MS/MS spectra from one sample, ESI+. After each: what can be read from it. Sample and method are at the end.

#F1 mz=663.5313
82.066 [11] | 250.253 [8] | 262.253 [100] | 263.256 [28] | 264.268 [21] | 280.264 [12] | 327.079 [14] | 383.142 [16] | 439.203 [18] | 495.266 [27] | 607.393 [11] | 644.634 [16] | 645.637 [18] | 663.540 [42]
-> The ion is C39H76KO5+. Another ion of the same compound would help confirm this. Much of the strong signal is not assigned to this ion. RT = 14.9 min

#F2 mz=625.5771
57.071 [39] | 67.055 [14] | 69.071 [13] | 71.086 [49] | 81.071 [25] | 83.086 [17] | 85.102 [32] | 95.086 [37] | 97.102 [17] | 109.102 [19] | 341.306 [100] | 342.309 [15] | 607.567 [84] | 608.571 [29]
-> Ion C39H77O5+, likely [M+H]+ of C39H76O5; structure open. Class: Glycerolipids. RT = 14.9 min.
Peak formulas, by exact mass: m/z 607.567 C39H75O4+ loss of H2O; m/z 341.306 C21H41O3+; m/z 109.102 C8H13+; m/z 97.102 C7H13+; m/z 95.086 C7H11+; m/z 85.102 C6H13+; m/z 83.086 C6H11+; m/z 81.071 C6H9+; m/z 71.086 C5H11+; m/z 69.071 C5H9+; m/z 67.055 C5H7+; m/z 57.071 C4H9+

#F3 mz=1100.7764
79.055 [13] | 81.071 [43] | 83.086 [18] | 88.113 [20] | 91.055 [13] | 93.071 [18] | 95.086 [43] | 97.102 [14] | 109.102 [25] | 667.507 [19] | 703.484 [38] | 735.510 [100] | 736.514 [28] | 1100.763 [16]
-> Low-mass fragments fit 109.102 C8H13+, 97.102 C7H13+, 95.086 C7H11+, 93.071 C7H9+, 91.055 C7H7+, 88.113 C5H14N+, 83.086 C6H11+, 81.071 C6H9+, 79.055 C6H7+. No confident formula. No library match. RT = 14.9 min

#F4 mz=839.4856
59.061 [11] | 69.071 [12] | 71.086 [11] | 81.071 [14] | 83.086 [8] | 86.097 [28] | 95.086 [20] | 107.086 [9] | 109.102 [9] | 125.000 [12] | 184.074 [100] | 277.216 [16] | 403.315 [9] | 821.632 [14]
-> Low-mass fragments fit 109.102 C8H13+, 107.086 C8H11+, 95.086 C7H11+, 86.097 C5H12N+, 83.086 C6H11+, 81.071 C6H9+, 71.086 C5H11+, 69.071 C5H9+, 59.061 C2H7N2+. No confident formula. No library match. RT = 14.9 min

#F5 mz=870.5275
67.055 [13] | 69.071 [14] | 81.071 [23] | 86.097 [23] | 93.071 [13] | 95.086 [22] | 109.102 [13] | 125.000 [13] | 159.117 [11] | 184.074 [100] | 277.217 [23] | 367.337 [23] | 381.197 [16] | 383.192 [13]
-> Ion formula probably C47H78NNaO10P+. Another ion of the same compound would help confirm this. RT = 14.9 min.
Peak formulas, by exact mass: m/z 159.117 C12H15+; m/z 109.102 C8H13+; m/z 95.086 C7H11+; m/z 93.071 C7H9+; m/z 86.097 C5H12N+; m/z 81.071 C6H9+; m/z 69.071 C5H9+; m/z 67.055 C5H7+

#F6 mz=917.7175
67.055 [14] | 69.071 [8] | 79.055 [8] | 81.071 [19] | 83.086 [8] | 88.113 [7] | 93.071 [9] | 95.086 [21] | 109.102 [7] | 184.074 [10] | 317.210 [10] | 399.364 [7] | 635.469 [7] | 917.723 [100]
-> Low-mass fragments fit 109.102 C8H13+, 95.086 C7H11+, 93.071 C7H9+, 88.113 C5H14N+, 83.086 C6H11+, 81.071 C6H9+, 79.055 C6H7+, 69.071 C5H9+, 67.055 C5H7+. No confident formula. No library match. RT = 14.9 min

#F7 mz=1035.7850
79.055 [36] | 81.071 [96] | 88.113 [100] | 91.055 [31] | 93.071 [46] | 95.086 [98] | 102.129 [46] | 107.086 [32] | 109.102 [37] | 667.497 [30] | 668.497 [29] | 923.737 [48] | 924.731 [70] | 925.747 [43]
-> Low-mass fragments fit 109.102 C8H13+, 107.086 C8H11+, 102.129 C6H16N+, 95.086 C7H11+, 93.071 C7H9+, 91.055 C7H7+, 88.113 C5H14N+, 81.071 C6H9+, 79.055 C6H7+. No confident formula. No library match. RT = 15.0 min

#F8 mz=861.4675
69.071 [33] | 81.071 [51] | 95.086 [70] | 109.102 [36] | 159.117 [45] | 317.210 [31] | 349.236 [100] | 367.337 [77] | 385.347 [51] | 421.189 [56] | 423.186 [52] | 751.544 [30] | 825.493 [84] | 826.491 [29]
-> Neutral losses: HCl to 825.493. Low-mass fragments fit 109.102 C8H13+, 95.086 C7H11+, 81.071 C6H9+, 69.071 C5H9+. No confident formula. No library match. RT = 15.0 min

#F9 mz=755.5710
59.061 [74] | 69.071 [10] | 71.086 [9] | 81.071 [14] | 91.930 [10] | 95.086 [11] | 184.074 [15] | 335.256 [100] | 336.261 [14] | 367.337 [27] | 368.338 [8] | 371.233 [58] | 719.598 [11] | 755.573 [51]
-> Ion formula probably C49H80KO3+. Another ion of the same compound would help confirm this. RT = 15.0 min

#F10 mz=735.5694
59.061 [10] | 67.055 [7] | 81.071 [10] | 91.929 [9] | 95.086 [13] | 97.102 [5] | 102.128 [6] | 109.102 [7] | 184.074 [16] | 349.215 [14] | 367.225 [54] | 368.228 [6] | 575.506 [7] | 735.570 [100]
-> Ion formula probably C46H80KO4+. Another ion of the same compound would help confirm this. RT = 15.0 min.
Peak formulas, by exact mass: m/z 735.570 C46H80KO4+ precursor; m/z 575.506 C37H67O4+; m/z 367.225 C19H36KO4+; m/z 349.215 C19H34KO3+; m/z 109.102 C8H13+; m/z 97.102 C7H13+; m/z 95.086 C7H11+; m/z 81.071 C6H9+; m/z 67.055 C5H7+

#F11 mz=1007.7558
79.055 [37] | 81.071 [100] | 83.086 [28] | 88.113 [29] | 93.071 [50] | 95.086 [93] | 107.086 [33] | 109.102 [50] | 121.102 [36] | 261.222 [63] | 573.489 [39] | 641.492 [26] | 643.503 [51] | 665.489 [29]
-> Low-mass fragments fit 121.102 C9H13+, 109.102 C8H13+, 107.086 C8H11+, 95.086 C7H11+, 93.071 C7H9+, 88.113 C5H14N+, 83.086 C6H11+, 81.071 C6H9+, 79.055 C6H7+. No confident formula. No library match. RT = 15.0 min

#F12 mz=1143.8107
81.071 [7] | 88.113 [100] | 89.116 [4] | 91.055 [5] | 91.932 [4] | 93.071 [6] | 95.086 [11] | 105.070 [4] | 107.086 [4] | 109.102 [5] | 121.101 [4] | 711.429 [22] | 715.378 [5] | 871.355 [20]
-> Low-mass fragments fit 95.086 C7H11+, 93.071 C7H9+, 91.055 C7H7+, 88.113 C5H14N+, 81.071 C6H9+. No confident formula. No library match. RT = 15.0 min

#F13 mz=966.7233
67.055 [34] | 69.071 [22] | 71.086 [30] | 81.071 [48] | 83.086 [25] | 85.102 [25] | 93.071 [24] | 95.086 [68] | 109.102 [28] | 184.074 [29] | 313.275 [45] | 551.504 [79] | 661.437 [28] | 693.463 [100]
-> Low-mass fragments fit 109.102 C8H13+, 95.086 C7H11+, 93.071 C7H9+, 85.102 C6H13+, 83.086 C6H11+, 81.071 C6H9+, 71.086 C5H11+, 69.071 C5H9+, 67.055 C5H7+. No confident formula. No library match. RT = 15.0 min

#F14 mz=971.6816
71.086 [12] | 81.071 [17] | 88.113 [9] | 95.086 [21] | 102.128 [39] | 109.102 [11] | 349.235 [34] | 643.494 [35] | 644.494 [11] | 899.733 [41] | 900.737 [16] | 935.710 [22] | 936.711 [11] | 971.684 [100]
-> Neutral losses: HCl to 935.710. Low-mass fragments fit 109.102 C8H13+, 102.128 C6H16N+, 95.086 C7H11+, 88.113 C5H14N+, 81.071 C6H9+, 71.086 C5H11+. No confident formula. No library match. RT = 15.0 min

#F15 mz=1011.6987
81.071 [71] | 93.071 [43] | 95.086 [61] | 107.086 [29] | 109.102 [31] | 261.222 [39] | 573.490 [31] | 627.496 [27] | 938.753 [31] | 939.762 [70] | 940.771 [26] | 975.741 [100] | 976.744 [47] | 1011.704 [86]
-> Low-mass fragments fit 109.102 C8H13+, 107.086 C8H11+, 95.086 C7H11+, 93.071 C7H9+, 81.071 C6H9+. No confident formula. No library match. RT = 15.0 min

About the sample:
Organism: Homo sapiens
Mass spectrometer: Q-Exactive
Preparation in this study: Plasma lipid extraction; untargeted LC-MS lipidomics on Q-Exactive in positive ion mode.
Method: positive mode LC-MS, Q-Exactive
Material: plasma
Clinical group: normal control
Data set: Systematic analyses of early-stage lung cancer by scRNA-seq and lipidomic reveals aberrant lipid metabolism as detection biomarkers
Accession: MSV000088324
